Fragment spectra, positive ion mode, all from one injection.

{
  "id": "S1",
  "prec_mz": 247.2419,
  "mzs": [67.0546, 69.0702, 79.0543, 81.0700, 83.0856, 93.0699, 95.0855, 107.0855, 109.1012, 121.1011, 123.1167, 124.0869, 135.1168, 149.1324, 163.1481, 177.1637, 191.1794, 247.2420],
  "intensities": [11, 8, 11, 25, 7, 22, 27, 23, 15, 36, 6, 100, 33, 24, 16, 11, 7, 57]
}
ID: The ion is C18H31+. Retention time: 8.4 min.
Structure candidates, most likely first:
- 16% octadeca-7,9,12-trien-6-ol, CCCCCC=CCC=CC=CC(O)CCCCC as [M+H-H2O]+
- 8% octadeca-9,12,15-trien-8-ol, CCC=CCC=CCC=CC(O)CCCCCCC as [M+H-H2O]+
- 6% octadeca-3,6,9,12-tetraene, CCC=CCC=CCC=CCC=CCCCCC as [M+H]+
- 70% something else

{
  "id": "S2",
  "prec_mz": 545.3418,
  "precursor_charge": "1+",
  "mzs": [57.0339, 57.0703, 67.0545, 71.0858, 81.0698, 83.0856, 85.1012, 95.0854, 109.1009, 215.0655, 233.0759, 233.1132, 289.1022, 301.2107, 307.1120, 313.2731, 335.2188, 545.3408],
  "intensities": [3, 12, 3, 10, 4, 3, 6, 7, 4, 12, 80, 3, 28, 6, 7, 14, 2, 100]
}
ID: Small ions: 95.0854 C7H11+, 85.1012 C6H13+, 81.0698 C6H9+, 71.0858 C5H11+, 57.0703 C4H9+. No formula scored well. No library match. Retention time: 8.4 min.

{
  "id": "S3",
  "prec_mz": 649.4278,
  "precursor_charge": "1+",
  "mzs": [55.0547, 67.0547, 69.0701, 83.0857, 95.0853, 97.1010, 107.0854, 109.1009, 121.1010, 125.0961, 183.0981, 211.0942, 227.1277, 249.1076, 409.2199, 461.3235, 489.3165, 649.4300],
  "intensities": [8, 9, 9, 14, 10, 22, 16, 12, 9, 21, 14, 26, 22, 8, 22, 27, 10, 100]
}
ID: Small ions: 125.0961 C8H13O+, 121.1010 C9H13+, 109.1009 C8H13+, 107.0854 C8H11+, 97.1010 C7H13+, 95.0853 C7H11+, 83.0857 C6H11+, 69.0701 C5H9+. No formula scored well. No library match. Retention time: 8.4 min.

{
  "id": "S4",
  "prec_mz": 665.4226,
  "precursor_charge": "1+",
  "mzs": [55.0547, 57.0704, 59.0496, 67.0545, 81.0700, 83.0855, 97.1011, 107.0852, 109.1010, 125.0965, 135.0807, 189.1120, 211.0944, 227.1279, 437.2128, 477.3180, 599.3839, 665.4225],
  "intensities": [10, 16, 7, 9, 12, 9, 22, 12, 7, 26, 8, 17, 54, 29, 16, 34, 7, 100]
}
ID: Tentative composition C35H62NaO10+. Retention time: 8.4 min.

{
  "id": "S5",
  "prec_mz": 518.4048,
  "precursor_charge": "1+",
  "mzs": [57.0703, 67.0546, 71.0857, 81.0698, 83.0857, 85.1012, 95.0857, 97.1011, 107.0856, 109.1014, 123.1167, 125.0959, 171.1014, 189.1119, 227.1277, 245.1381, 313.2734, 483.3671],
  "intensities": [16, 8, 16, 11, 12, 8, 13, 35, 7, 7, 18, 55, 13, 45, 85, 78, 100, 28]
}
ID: Precursor loses H2O + NH3 to 483.3671. Tentative composition C28H56NO7+. Retention time: 8.4 min.

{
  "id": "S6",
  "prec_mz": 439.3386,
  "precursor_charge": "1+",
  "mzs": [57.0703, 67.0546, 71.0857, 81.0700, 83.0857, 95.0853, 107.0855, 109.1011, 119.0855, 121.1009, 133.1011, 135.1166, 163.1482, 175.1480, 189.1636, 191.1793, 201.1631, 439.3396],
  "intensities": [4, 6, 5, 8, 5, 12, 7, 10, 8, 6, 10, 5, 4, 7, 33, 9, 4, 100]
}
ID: Small ions: 133.1011 C10H13+, 121.1009 C9H13+, 119.0855 C9H11+, 109.1011 C8H13+, 107.0855 C8H11+, 95.0853 C7H11+, 81.0700 C6H9+, 67.0546 C5H7+. Formula candidates: C30H47S+ (score 0.82, explains 100%). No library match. Retention time: 8.5 min.

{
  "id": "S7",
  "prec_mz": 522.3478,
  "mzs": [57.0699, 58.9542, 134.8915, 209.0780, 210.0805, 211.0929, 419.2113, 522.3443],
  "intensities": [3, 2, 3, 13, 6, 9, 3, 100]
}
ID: Tentative composition C28H50NaO7+. What was isolated is the M+1 isotope of that ion. Retention time: 8.5 min.

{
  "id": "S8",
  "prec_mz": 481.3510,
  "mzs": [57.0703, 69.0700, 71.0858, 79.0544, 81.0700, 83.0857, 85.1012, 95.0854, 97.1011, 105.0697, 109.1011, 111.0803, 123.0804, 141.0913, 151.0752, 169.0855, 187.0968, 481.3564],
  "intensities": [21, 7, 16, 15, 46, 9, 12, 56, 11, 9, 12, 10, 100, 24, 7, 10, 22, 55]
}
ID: Small ions: 141.0913 C8H13O2+, 123.0804 C8H11O+, 95.0854 C7H11+, 85.1012 C6H13+, 81.0700 C6H9+, 79.0544 C6H7+, 71.0858 C5H11+, 57.0703 C4H9+. Formula candidates: C28H49O6+ (score 0.51, explains 100%). Top candidate: [M+H]+ of C28H48O6. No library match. Retention time: 8.5 min.

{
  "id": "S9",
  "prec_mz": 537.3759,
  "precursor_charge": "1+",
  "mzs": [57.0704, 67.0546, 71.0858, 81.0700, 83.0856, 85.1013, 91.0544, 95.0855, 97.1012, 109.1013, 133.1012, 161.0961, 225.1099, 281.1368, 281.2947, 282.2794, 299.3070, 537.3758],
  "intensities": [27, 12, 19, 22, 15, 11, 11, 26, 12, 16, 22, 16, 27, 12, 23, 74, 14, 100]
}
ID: Small ions: 133.1012 C10H13+, 109.1013 C8H13+, 97.1012 C7H13+, 95.0855 C7H11+, 83.0856 C6H11+, 81.0700 C6H9+, 71.0858 C5H11+, 67.0546 C5H7+. No formula scored well. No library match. Retention time: 8.5 min.

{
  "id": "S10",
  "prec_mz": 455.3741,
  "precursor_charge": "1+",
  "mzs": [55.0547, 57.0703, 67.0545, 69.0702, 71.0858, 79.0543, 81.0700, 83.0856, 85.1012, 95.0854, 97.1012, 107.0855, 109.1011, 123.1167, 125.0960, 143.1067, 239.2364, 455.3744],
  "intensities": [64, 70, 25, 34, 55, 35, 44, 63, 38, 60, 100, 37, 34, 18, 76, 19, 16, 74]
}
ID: Tentative composition C27H51O5+. Likely class: Glycerolipids. Retention time: 8.5 min.

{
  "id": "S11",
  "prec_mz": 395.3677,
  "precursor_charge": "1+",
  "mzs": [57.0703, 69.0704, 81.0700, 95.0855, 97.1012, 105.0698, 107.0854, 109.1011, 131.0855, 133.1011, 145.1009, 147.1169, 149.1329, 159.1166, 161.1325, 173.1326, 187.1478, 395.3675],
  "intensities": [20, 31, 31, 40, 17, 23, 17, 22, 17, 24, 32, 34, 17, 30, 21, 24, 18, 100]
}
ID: Likely formula C29H50O2 ([M+H-2H2O]+, ion C29H47+). Likely class: Steroids and steroid derivatives. Retention time: 8.6 min.

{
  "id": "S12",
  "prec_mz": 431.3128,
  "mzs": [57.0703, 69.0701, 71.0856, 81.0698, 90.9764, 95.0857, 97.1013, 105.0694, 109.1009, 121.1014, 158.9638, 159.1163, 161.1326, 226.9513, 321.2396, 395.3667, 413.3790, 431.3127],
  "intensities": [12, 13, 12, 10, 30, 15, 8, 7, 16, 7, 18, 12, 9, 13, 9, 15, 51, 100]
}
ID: The ion is C25H44NaO4+. Another ion of the same compound would help confirm this. Retention time: 8.6 min.

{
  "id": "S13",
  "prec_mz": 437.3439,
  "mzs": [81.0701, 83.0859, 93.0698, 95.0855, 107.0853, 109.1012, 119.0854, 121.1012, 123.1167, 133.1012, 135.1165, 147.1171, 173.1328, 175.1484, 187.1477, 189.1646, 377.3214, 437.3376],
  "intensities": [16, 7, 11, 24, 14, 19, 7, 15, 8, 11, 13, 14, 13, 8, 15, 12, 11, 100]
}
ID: Small ions: 173.1328 C13H17+, 147.1171 C11H15+, 135.1165 C10H15+, 121.1012 C9H13+, 109.1012 C8H13+, 107.0853 C8H11+, 95.0855 C7H11+, 81.0701 C6H9+. No formula scored well. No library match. Retention time: 8.6 min.

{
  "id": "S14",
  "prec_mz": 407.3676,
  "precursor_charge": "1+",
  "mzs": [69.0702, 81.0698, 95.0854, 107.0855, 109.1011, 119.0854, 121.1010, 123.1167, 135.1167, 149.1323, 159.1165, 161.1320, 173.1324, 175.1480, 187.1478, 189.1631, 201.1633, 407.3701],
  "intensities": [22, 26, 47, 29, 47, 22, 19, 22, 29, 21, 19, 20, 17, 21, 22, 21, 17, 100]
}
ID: Small ions: 135.1167 C10H15+, 123.1167 C9H15+, 119.0854 C9H11+, 109.1011 C8H13+, 107.0855 C8H11+, 95.0854 C7H11+, 81.0698 C6H9+, 69.0702 C5H9+. Formula candidates: C30H47+ (score 0.79, explains 100%). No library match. Retention time: 8.6 min.

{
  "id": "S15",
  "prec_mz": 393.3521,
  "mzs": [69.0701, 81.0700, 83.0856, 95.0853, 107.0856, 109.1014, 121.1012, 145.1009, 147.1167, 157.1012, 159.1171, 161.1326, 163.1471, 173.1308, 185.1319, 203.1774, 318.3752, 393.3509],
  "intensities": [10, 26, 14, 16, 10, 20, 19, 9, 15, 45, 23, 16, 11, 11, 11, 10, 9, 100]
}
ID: Tentative composition C29H45+. Another ion of the same compound would help confirm this. Retention time: 8.6 min.

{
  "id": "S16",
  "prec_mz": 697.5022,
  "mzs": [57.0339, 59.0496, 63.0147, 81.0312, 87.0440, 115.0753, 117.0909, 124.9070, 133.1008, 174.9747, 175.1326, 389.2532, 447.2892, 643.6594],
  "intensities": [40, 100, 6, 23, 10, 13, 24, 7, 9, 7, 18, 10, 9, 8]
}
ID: Small ions: 133.1008 C10H13+, 117.0909 C6H13O2+, 115.0753 C6H11O2+, 87.0440 C4H7O2+, 59.0496 C3H7O+, 57.0339 C3H5O+. Formula candidates: C41H70NaO7+ (score 0.11, explains 76%). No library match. Retention time: 8.7 min.

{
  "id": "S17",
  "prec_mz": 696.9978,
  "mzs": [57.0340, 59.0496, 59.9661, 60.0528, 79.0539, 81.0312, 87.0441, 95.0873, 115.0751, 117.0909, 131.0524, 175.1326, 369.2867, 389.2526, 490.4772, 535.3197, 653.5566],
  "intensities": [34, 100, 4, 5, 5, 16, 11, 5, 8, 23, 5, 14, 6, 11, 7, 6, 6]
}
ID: Small ions: 117.0909 C6H13O2+, 115.0751 C6H11O2+, 87.0441 C4H7O2+, 79.0539 C6H7+, 59.0496 C3H7O+, 57.0340 C3H5O+. No formula scored well. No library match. Retention time: 8.7 min.

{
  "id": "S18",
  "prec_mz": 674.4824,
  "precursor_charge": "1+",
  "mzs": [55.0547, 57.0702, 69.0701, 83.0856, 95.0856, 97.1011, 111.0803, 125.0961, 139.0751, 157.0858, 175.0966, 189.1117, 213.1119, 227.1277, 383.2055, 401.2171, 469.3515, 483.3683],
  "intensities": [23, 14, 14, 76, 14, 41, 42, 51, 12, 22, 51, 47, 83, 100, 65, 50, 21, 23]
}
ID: Tentative composition C36H68NO10+. Retention time: 8.8 min.

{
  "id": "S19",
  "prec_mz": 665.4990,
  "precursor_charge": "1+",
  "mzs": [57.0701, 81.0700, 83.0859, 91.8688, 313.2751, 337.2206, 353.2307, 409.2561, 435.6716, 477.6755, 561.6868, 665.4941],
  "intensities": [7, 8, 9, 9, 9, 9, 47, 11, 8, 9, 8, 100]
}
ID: Small ions: 83.0859 C6H11+, 81.0700 C6H9+, 57.0701 C4H9+. No formula scored well. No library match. Retention time: 8.8 min.

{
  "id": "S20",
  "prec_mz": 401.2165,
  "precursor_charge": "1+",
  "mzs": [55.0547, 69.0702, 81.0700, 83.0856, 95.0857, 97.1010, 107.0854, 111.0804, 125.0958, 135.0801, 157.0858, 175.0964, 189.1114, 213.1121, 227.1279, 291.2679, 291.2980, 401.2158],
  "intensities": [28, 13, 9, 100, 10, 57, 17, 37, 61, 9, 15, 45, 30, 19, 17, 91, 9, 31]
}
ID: Tentative composition C20H33O8+. Retention time: 8.8 min.

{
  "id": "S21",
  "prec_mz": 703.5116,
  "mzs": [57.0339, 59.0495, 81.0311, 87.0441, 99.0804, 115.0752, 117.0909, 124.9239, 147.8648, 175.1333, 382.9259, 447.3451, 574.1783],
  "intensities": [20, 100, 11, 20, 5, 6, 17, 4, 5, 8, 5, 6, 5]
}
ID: Small ions: 117.0909 C6H13O2+, 115.0752 C6H11O2+, 99.0804 C6H11O+, 87.0441 C4H7O2+, 59.0495 C3H7O+, 57.0339 C3H5O+. Formula candidates: C40H72NaO8+ (score 0.19, explains 81%). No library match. Retention time: 8.8 min.

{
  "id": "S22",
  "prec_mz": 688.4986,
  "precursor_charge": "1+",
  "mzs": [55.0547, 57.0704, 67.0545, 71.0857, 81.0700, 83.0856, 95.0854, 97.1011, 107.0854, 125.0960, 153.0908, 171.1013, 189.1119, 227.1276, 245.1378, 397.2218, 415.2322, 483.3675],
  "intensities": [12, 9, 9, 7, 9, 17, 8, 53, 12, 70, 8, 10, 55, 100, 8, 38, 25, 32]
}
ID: Tentative composition C37H70NO10+. Retention time: 8.9 min.

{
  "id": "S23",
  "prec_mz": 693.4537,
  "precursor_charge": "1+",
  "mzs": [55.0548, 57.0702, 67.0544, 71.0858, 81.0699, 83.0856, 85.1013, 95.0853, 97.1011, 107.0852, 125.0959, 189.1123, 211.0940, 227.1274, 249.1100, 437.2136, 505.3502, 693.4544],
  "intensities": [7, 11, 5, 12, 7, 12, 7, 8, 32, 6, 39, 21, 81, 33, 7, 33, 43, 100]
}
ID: Tentative composition C37H66NaO10+. Retention time: 8.9 min.

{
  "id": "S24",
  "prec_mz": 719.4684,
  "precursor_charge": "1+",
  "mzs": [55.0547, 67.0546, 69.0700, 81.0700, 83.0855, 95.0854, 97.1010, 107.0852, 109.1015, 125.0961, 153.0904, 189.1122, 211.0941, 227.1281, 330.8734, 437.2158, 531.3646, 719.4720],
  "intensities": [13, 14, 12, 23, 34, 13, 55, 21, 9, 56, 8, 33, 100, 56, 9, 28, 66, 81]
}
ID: Tentative composition C39H68NaO10+. Retention time: 8.9 min.

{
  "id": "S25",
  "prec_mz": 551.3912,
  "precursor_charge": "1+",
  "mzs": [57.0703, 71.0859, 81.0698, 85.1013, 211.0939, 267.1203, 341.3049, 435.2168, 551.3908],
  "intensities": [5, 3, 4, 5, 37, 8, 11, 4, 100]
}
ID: Tentative composition C30H56NaO7+. Retention time: 8.9 min.

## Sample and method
Source given for the study: environmental samples
Mass spectrometer: Q Exactive
Method: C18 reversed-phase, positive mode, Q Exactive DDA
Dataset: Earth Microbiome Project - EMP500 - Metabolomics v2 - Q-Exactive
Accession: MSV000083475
